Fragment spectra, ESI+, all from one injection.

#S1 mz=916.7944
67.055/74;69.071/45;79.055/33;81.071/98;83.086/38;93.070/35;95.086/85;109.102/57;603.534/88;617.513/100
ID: Tentative composition C57H106NO7+. Retention time: 12.3 min.
Assigned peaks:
617.513 C39H69O5+
603.534 C39H71O4+
109.102 C8H13+
95.086 C7H11+
93.070 C7H9+
83.086 C6H11+
81.071 C6H9+
79.055 C6H7+
69.071 C5H9+
67.055 C5H7+

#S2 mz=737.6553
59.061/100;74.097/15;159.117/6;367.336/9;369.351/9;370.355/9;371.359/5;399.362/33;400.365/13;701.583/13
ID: Tentative composition C48H85N2O3+. This ion alone may not settle the call. Retention time: 12.3 min.
Assigned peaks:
367.336 C27H43+
159.117 C12H15+
74.097 C4H12N+
59.061 C2H7N2+

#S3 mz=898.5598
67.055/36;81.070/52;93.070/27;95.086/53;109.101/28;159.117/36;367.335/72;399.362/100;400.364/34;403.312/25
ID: Small ions: 159.117 C12H15+, 109.101 C8H13+, 95.086 C7H11+, 93.070 C7H9+, 81.070 C6H9+, 67.055 C5H7+. Retention time: 12.3 min.

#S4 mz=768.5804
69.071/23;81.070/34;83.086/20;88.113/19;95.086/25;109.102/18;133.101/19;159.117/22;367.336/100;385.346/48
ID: Tentative composition C40H82NO12+. This spectrum alone may not be enough to confirm it. Retention time: 12.4 min.
Assigned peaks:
385.346 C27H45O+
367.336 C27H43+
159.117 C12H15+
133.101 C10H13+
109.102 C8H13+
95.086 C7H11+
83.086 C6H11+
81.070 C6H9+
69.071 C5H9+
Structure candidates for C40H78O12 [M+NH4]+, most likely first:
CCCCCCCCCCCC(=O)OCCOCCOCCOCCOCCOCCOCCOCCOCCOC(=O)CCCCCCCCC 0.20
other 0.80

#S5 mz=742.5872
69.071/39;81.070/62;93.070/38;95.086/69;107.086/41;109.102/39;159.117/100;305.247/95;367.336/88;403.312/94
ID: Small ions: 159.117 C12H15+, 109.102 C8H13+, 107.086 C8H11+, 95.086 C7H11+, 93.070 C7H9+, 81.070 C6H9+, 69.071 C5H9+. Tentative formulas, best first: C46H81NO4P+ 0.11. Retention time: 12.4 min.

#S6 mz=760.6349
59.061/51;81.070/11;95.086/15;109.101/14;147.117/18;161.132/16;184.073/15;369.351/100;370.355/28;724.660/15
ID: Losses from the precursor: HCl to 724.660. Small ions: 161.132 C12H17+, 109.101 C8H13+, 95.086 C7H11+, 81.070 C6H9+, 59.061 C2H7N2+. Retention time: 12.4 min.

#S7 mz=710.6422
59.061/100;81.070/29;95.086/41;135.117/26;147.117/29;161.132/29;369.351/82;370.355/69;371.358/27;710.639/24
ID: Tentative composition C47H84NO3+. Class: Steroids and steroid derivatives. Retention time: 12.4 min.
Assigned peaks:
710.639 C47H84NO3+ precursor
369.351 C27H45+
161.132 C12H17+
147.117 C11H15+
135.117 C10H15+
95.086 C7H11+
81.070 C6H9+

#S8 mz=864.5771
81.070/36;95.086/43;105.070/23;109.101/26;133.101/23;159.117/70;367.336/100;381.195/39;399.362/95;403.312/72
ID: Small ions: 159.117 C12H15+, 133.101 C10H13+, 109.101 C8H13+, 105.070 C8H9+, 95.086 C7H11+, 81.070 C6H9+. Retention time: 12.4 min.

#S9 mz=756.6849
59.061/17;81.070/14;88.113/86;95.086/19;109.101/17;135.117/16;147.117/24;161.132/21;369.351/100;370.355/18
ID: Tentative formulas, best first: C49H90NO4+ 0.71. If C49H90NO4+: assigned ions: 369.351 C27H45+, 161.132 C12H17+, 147.117 C11H15+, 135.117 C10H15+, 109.101 C8H13+, 95.086 C7H11+, 81.070 C6H9+. Retention time: 12.4 min.

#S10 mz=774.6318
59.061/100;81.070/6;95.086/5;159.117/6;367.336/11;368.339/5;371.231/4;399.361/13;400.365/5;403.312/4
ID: Small ions: 95.086 C7H11+, 81.070 C6H9+, 59.061 C2H7N2+. Retention time: 12.4 min.

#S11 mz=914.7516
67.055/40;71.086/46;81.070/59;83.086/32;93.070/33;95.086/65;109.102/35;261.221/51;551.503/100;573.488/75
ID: Small ions: 109.102 C8H13+, 95.086 C7H11+, 93.070 C7H9+, 83.086 C6H11+, 81.070 C6H9+, 71.086 C5H11+, 67.055 C5H7+. Retention time: 12.4 min.

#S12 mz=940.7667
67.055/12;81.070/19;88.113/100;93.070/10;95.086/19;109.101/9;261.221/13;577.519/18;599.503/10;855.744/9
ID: Small ions: 109.101 C8H13+, 95.086 C7H11+, 93.070 C7H9+, 88.113 C5H14N+, 81.070 C6H9+, 67.055 C5H7+. Retention time: 12.4 min.

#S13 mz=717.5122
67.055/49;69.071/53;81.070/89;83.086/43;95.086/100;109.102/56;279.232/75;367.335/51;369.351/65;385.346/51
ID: Small ions: 109.102 C8H13+, 95.086 C7H11+, 83.086 C6H11+, 81.070 C6H9+, 69.071 C5H9+, 67.055 C5H7+. Retention time: 12.4 min.

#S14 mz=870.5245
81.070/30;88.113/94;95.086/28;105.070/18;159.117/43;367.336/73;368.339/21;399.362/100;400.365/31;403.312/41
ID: Small ions: 105.070 C8H9+, 95.086 C7H11+, 88.113 C5H14N+, 81.070 C6H9+. Retention time: 12.4 min.

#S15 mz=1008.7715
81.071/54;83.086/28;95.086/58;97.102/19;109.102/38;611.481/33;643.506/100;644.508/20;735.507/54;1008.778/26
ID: Small ions: 109.102 C8H13+, 97.102 C7H13+, 95.086 C7H11+, 83.086 C6H11+, 81.071 C6H9+. Retention time: 12.4 min.

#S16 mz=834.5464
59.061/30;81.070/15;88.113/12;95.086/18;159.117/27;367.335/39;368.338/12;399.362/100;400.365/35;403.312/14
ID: Small ions: 159.117 C12H15+, 95.086 C7H11+, 88.113 C5H14N+, 81.070 C6H9+, 59.061 C2H7N2+. Retention time: 12.4 min.

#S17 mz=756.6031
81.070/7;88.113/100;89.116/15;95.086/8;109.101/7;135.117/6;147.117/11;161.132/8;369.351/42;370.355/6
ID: Small ions: 147.117 C11H15+, 135.117 C10H15+, 109.101 C8H13+, 95.086 C7H11+, 88.113 C5H14N+, 81.070 C6H9+. Retention time: 12.4 min.

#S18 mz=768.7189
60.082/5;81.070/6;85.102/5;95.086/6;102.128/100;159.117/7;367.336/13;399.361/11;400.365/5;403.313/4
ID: Tentative composition C51H94NO3+. Retention time: 12.5 min.
Assigned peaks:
399.361 C28H47O+
367.336 C27H43+
159.117 C12H15+
95.086 C7H11+
85.102 C6H13+
81.070 C6H9+

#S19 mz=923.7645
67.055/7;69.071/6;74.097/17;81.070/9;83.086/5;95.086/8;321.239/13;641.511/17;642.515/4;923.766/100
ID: Tentative composition C57H104NaO7+. Retention time: 12.5 min.
Assigned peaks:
923.766 C57H104NaO7+ precursor
641.511 C39H70NaO5+
321.239 C18H34NaO3+
95.086 C7H11+
83.086 C6H11+
81.070 C6H9+
69.071 C5H9+
67.055 C5H7+

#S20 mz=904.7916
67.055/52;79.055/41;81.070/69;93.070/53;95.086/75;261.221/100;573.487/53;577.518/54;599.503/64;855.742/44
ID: Ion C56H106NO7+, likely [M+NH4]+ of C56H102O7; structure open. Retention time: 12.5 min.
Assigned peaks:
855.742 C55H99O6+ (loss of CH7NO)
577.518 C37H69O4+
573.487 C37H65O4+
261.221 C18H29O+
95.086 C7H11+
93.070 C7H9+
81.070 C6H9+
79.055 C6H7+
67.055 C5H7+

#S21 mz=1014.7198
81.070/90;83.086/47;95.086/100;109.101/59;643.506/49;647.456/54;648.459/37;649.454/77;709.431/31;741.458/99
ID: Small ions: 109.101 C8H13+, 95.086 C7H11+, 83.086 C6H11+, 81.070 C6H9+. Retention time: 12.5 min.

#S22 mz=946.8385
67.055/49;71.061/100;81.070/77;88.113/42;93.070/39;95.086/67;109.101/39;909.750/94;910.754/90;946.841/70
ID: Tentative composition C59H112NO7+. Retention time: 12.5 min.
Assigned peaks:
946.841 C59H112NO7+ precursor
109.101 C8H13+
95.086 C7H11+
93.070 C7H9+
81.070 C6H9+
67.055 C5H7+

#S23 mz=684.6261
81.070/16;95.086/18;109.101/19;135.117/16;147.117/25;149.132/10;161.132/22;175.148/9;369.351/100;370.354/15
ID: Ion C45H82NO3+, likely [M+NH4]+ of C45H78O3; structure open. Class: Steroids and steroid derivatives. Retention time: 12.5 min.
Assigned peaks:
369.351 C27H45+
175.148 C13H19+
161.132 C12H17+
149.132 C11H17+
147.117 C11H15+
135.117 C10H15+
109.101 C8H13+
95.086 C7H11+
81.070 C6H9+

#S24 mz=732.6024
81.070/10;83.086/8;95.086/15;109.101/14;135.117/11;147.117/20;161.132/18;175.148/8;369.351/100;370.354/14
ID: Small ions: 135.117 C10H15+, 109.101 C8H13+, 95.086 C7H11+, 83.086 C6H11+, 81.070 C6H9+. Tentative formulas, best first: C41H82NO9+ 0.16. Retention time: 12.5 min.

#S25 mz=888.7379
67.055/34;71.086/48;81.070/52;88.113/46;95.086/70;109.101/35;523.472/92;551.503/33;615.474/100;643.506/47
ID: Tentative composition C58H98NO5+. This ion alone may not settle the call. Retention time: 12.5 min.
Assigned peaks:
643.506 C44H67O3+
615.474 C42H63O3+
551.503 C35H67O4+
523.472 C33H63O4+
109.101 C8H13+
95.086 C7H11+
88.113 C5H14N+
81.070 C6H9+
71.086 C5H11+
67.055 C5H7+

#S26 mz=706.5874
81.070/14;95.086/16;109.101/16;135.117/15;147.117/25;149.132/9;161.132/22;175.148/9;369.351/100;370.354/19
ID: Small ions: 149.132 C11H17+, 147.117 C11H15+, 135.117 C10H15+, 109.101 C8H13+, 95.086 C7H11+, 81.070 C6H9+. Retention time: 12.5 min.

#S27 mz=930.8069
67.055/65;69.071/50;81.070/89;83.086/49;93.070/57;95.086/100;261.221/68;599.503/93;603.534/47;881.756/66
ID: Tentative composition C58H108NO7+. Retention time: 12.5 min.
Assigned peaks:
881.756 C57H101O6+ (loss of CH7NO)
603.534 C39H71O4+
599.503 C39H67O4+
261.221 C18H29O+
95.086 C7H11+
93.070 C7H9+
83.086 C6H11+
81.070 C6H9+
69.071 C5H9+
67.055 C5H7+

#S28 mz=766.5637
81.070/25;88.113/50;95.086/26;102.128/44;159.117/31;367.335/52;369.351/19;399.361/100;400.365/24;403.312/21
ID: Small ions: 102.128 C6H16N+, 95.086 C7H11+, 88.113 C5H14N+, 81.070 C6H9+. Retention time: 12.5 min.

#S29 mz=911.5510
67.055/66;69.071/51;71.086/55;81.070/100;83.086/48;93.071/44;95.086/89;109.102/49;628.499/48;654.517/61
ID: Small ions: 109.102 C8H13+, 95.086 C7H11+, 93.071 C7H9+, 83.086 C6H11+, 81.070 C6H9+, 71.086 C5H11+, 69.071 C5H9+, 67.055 C5H7+. Retention time: 12.5 min.

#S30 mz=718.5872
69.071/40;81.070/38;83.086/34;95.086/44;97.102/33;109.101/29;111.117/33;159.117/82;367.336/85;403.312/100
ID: Small ions: 159.117 C12H15+, 111.117 C8H15+, 109.101 C8H13+, 97.102 C7H13+, 95.086 C7H11+, 83.086 C6H11+, 81.070 C6H9+, 69.071 C5H9+. Tentative formulas, best first: C44H81NO4P+ 0.15. Retention time: 12.5 min.

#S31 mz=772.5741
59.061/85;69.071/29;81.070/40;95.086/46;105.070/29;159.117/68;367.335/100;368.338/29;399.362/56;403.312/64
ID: Small ions: 105.070 C8H9+, 95.086 C7H11+, 81.070 C6H9+, 69.071 C5H9+, 59.061 C2H7N2+. Retention time: 12.5 min.

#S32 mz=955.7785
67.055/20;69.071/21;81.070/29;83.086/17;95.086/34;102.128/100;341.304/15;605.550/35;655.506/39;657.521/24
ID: Tentative composition C61H104NaO6+. This ion alone may not settle the call. Retention time: 12.5 min.
Assigned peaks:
655.506 C43H68NaO3+
341.304 C21H41O3+
95.086 C7H11+
83.086 C6H11+
81.070 C6H9+
69.071 C5H9+
67.055 C5H7+

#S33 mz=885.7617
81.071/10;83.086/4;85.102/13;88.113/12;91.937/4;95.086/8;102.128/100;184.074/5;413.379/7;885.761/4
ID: Tentative composition C55H101N2O6+. This ion alone may not settle the call. Retention time: 12.5 min.
Assigned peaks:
885.761 C55H101N2O6+ precursor
413.379 C29H49O+
102.128 C6H16N+
95.086 C7H11+
88.113 C5H14N+
85.102 C6H13+
81.071 C6H9+

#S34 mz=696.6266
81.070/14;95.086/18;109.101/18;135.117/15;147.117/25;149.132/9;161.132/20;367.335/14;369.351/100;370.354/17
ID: Ion C46H82NO3+, likely [M+NH4]+ of C46H78O3; structure open. Retention time: 12.5 min.
Assigned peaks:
369.351 C27H45+
367.335 C27H43+
161.132 C12H17+
149.132 C11H17+
147.117 C11H15+
135.117 C10H15+
109.101 C8H13+
95.086 C7H11+
81.070 C6H9+

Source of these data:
Organism: Homo sapiens
Preparation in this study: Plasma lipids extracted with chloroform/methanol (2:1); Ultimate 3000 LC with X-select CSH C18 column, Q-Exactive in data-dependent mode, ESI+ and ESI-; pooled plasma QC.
Extract: chloroform/methanol (2:1)
Material: plasma
Title: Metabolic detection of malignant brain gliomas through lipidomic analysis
